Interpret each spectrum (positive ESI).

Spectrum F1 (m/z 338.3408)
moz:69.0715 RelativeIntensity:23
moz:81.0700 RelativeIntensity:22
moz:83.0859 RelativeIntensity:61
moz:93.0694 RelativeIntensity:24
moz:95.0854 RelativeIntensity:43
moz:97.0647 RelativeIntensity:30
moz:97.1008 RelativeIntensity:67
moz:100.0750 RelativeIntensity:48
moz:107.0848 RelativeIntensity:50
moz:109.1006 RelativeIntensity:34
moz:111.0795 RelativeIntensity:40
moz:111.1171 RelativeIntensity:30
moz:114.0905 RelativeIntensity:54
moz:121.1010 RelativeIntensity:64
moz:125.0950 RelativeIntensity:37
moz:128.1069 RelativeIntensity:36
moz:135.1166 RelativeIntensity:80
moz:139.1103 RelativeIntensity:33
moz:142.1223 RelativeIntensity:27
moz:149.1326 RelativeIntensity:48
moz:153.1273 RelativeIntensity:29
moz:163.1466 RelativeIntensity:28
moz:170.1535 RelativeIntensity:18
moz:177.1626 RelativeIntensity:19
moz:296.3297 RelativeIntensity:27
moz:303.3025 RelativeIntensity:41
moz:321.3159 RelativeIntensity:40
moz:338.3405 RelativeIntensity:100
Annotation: Likely formula C22H43NO ([M+H]+, ion C22H44NO+). Likely class: Fatty Acyls. Observed at 584 s.
Peak assignments: 81.0700: C6H9+; 83.0859: C6H11+; 93.0694: C7H9+; 95.0854: C7H11+; 97.0647: C6H9O+; 97.1008: C7H13+; 100.0750: C5H10NO+; 107.0848: C8H11+; 109.1006: C8H13+; 111.0795: C7H11O+; 111.1171: C8H15+; 114.0905: C6H12NO+; 121.1010: C9H13+; 125.0950: C8H13O+; 128.1069: C7H14NO+; 135.1166: C10H15+; 139.1103: C9H15O+ (loss of C13H29N); 142.1223: C8H16NO+ (loss of C14H28); 149.1326: C11H17+ (loss of C11H27NO); 153.1273: C10H17O+ (loss of C12H27N); 163.1466: C12H19+ (loss of C10H25NO); 170.1535: C10H20NO+ (loss of C12H24); 177.1626: C13H21+ (loss of C9H23NO); 296.3297: C20H42N+ (loss of C2H2O); 303.3025: C22H39+ (loss of H2O + NH3); 321.3159: C22H41O+ (loss of NH3); 338.3405: C22H44NO+ precursor

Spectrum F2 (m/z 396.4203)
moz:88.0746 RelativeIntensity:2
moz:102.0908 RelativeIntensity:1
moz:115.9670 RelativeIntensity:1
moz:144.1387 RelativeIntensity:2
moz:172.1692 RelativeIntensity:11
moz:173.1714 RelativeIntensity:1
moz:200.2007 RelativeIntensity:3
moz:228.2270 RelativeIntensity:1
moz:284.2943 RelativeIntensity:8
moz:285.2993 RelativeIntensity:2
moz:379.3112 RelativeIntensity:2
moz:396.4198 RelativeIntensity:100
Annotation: Tentatively N-octyloctadecanamide, CCCCCCCCCCCCCCCCCC(=O)NCCCCCCCC or a related isomer (C26H53NO, [M+H]+). Observed at 651 s.
Ranked candidates for C26H53NO [M+H]+: 0.13 N-octyloctadecanamide, CCCCCCCCCCCCCCCCCC(=O)NCCCCCCCC; 0.12 N-hexadecyldecanamide, CCCCCCCCCCCCCCCCNC(=O)CCCCCCCCC; 0.07 16-methyl-N-octylheptadecanamide, CCCCCCCCNC(=O)CCCCCCCCCCCCCCC(C)C; 0.04 N,N-dioctyldecanamide, CCCCCCCCCC(=O)N(CCCCCCCC)CCCCCCCC; 0.64 not listed
Peak assignments: 88.0746: C4H10NO+; 102.0908: C5H12NO+; 144.1387: C8H18NO+; 172.1692: C10H22NO+; 200.2007: C12H26NO+ (loss of C14H28); 284.2943: C18H38NO+ (loss of C8H16); 396.4198: C26H54NO+ precursor

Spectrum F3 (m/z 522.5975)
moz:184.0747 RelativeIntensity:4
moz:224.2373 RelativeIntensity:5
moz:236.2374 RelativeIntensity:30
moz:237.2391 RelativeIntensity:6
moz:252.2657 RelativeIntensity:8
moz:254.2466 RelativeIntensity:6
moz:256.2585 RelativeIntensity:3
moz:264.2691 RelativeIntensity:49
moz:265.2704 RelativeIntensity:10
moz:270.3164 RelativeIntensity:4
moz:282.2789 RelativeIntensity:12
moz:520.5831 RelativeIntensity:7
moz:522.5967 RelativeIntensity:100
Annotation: Best ion formula, uncertain: C36H76N+. Observed at 682 s.

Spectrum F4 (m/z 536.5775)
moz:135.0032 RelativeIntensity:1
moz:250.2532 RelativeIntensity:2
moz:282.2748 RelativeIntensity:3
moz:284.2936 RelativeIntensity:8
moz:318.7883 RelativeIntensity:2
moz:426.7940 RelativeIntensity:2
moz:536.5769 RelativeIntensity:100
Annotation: Best ion formula, uncertain: C36H74NO+. Observed at 696 s.
Ranked candidates for C36H73NO [M+H]+: 0.46 N-octadecyloctadecanamide, CCCCCCCCCCCCCCCCCCNC(=O)CCCCCCCCCCCCCCCCC; 0.54 not listed
Peak assignments: 250.2532: C17H32N+; 284.2936: C18H38NO+; 536.5769: C36H74NO+ precursor

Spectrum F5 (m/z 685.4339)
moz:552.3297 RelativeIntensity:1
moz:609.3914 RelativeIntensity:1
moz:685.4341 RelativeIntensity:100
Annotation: Best ion formula, uncertain: C42H63NaO4P+. Another ion of the same compound would help confirm this. Observed at 706 s.

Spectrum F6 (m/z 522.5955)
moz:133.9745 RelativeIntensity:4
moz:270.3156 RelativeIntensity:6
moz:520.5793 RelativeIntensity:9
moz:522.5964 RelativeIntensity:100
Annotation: Composition C36H76N+; not identified further. Observed at 714 s.

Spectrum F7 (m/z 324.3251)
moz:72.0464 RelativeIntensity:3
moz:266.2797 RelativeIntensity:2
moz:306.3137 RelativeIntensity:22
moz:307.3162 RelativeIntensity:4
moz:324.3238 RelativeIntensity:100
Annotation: Composition C21H42NO+; not identified further. A better scan would help confirm this. Observed at 576 s.
Peak assignments: 306.3137: C21H40N+ (loss of H2O); 324.3238: C21H42NO+ precursor

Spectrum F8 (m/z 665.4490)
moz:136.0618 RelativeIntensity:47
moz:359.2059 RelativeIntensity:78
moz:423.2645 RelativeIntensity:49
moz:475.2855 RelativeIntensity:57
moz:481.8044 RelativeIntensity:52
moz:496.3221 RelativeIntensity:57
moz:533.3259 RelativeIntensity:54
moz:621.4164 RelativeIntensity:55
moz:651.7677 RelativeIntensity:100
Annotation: Best ion formula, uncertain: C42H64O4P+. The selected precursor is its M+2 isotope peak. Observed at 700 s.

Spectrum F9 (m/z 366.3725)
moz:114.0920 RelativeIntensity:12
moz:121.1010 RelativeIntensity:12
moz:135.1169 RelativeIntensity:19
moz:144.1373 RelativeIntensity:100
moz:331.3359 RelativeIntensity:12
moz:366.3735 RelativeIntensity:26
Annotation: Likely the lipid FA 24:1 amide (C24H47NO, [M+H]+). A better scan would help confirm this. Observed at 620 s.
Peak assignments: 114.0920: C6H12NO+; 121.1010: C9H13+; 135.1169: C10H15+; 144.1373: C8H18NO+; 331.3359: C24H43+ (loss of H2O + NH3); 366.3735: C24H48NO+ precursor

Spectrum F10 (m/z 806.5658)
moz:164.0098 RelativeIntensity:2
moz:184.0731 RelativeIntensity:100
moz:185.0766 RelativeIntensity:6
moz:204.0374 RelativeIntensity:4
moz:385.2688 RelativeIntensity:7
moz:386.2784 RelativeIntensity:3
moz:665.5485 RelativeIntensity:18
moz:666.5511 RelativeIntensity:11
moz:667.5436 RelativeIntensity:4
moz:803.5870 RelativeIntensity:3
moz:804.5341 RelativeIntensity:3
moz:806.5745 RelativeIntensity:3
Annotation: Best ion formula, uncertain: C46H81NO8P+. Observed at 664 s.
Peak assignments: 385.2688: C18H42O6P+; 665.5485: C44H73O4+ (loss of C2H8NO4P); 666.5511: C40H77NO4P+ (loss of C6H4O4); 806.5745: C46H81NO8P+ precursor

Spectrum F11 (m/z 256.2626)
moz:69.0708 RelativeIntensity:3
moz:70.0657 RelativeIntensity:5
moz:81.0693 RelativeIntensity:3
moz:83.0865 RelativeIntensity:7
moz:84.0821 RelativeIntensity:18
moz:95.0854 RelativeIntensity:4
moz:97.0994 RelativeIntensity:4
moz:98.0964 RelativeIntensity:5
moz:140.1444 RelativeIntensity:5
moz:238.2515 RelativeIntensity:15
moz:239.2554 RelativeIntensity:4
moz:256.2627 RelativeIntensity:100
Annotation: Likely formula C16H33NO ([M+H]+, ion C16H34NO+). Observed at 551 s.
Peak assignments: 69.0708: C5H9+ (loss of C11H25NO); 70.0657: C4H8N+ (loss of C12H26O); 81.0693: C6H9+ (loss of C10H25NO); 83.0865: C6H11+ (loss of C10H23NO); 95.0854: C7H11+ (loss of C9H23NO); 98.0964: C6H12N+ (loss of C10H22O); 140.1444: C9H18N+ (loss of C7H16O); 238.2515: C16H32N+ (loss of H2O); 256.2627: C16H34NO+ precursor

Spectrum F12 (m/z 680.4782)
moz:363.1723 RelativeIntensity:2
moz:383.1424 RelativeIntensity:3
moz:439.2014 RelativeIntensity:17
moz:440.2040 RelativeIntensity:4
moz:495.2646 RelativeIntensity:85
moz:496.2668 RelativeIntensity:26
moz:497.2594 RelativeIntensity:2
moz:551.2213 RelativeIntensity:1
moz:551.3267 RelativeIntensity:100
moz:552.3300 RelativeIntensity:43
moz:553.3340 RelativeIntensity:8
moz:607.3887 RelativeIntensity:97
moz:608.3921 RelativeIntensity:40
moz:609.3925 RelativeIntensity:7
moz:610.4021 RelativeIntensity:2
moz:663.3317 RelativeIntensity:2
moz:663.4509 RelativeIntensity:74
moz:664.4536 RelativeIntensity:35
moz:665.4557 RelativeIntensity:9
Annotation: [M+NH4]+ of C42H63O4P, probably Tris(2,4-di-tert-butylphenyl)phosphate, CC(C)(C)c1ccc(OP(=O)(Oc2ccc(C(C)(C)C)cc2C(C)(C)C)Oc2ccc(C(C)(C)C)cc2C(C)(C)C)c(C(C)(C)C)c1. Observed at 708 s.
Ranked candidates for C42H63O4P [M+NH4]+: 0.80 Tris(2,4-di-tert-butylphenyl)phosphate, CC(C)(C)c1ccc(OP(=O)(Oc2ccc(C(C)(C)C)cc2C(C)(C)C)Oc2ccc(C(C)(C)C)cc2C(C)(C)C)c(C(C)(C)C)c1; 0.20 not listed
Peak assignments: 439.2014: C26H32O4P+; 495.2646: C30H40O4P+ (loss of C12H27N); 551.3267: C34H48O4P+ (loss of C8H19N); 607.3887: C38H56O4P+ (loss of C4H11N); 663.4509: C42H64O4P+ (loss of NH3)

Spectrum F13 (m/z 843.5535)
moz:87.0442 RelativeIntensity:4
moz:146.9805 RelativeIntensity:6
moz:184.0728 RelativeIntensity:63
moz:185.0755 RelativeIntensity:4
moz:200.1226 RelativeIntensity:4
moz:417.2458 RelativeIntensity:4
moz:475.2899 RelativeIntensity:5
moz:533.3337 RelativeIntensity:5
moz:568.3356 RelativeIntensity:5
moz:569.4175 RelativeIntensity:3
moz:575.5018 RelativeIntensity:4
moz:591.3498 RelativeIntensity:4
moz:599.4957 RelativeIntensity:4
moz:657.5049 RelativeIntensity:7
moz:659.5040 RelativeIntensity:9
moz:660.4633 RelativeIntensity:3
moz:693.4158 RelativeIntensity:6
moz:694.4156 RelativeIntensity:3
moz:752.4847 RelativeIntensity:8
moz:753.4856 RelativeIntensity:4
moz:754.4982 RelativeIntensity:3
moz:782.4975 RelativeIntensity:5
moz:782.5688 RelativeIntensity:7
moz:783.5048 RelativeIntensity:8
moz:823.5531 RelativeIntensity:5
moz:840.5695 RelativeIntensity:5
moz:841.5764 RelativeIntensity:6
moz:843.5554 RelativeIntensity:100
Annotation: Neutral losses: C3H9NO2 to 752.4847. By mass alone: 87.0442 C4H7O2+. Observed at 647 s.

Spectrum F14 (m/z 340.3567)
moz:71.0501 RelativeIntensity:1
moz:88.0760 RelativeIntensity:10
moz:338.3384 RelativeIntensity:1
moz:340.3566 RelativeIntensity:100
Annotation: Composition C22H46NO+; not identified further. A better scan would help confirm this. Observed at 600 s.
Ranked candidates for C22H45NO [M+H]+: 0.10 Docosanamide, CCCCCCCCCCCCCCCCCCCCCC(N)=O; 0.03 4-octadecylmorpholine, CCCCCCCCCCCCCCCCCCN1CCOCC1; 0.87 not listed
Peak assignments: 71.0501: C4H7O+; 88.0760: C4H10NO+; 340.3566: C22H46NO+ precursor

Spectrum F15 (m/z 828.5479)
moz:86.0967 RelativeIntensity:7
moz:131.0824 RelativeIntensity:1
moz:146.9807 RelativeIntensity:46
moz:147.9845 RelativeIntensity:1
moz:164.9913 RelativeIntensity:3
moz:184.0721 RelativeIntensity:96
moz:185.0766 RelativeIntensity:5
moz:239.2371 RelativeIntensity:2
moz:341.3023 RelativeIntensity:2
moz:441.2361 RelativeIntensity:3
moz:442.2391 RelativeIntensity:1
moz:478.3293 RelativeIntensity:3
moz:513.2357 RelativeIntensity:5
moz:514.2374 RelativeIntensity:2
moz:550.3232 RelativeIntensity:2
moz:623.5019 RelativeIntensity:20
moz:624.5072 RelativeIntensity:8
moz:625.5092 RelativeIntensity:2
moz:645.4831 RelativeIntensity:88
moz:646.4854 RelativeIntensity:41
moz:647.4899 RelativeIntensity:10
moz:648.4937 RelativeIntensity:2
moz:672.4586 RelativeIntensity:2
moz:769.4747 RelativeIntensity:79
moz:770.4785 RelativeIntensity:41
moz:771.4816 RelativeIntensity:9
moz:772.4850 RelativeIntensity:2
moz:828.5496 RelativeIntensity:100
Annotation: Best ion formula, uncertain: C46H80NNaO8P+. Observed at 570 s.
Peak assignments: 86.0967: C5H12N+; 146.9807: C2H5NaO4P+; 513.2357: C27H39NaO6P+; 769.4747: C43H71NaO8P+ (loss of C3H9N); 828.5496: C46H80NNaO8P+ precursor

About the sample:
Source given for the study: food metagenome
Mass spectrometer: maXis
Material: chuck
Title: GFOP - subsets - Qemistree
Repository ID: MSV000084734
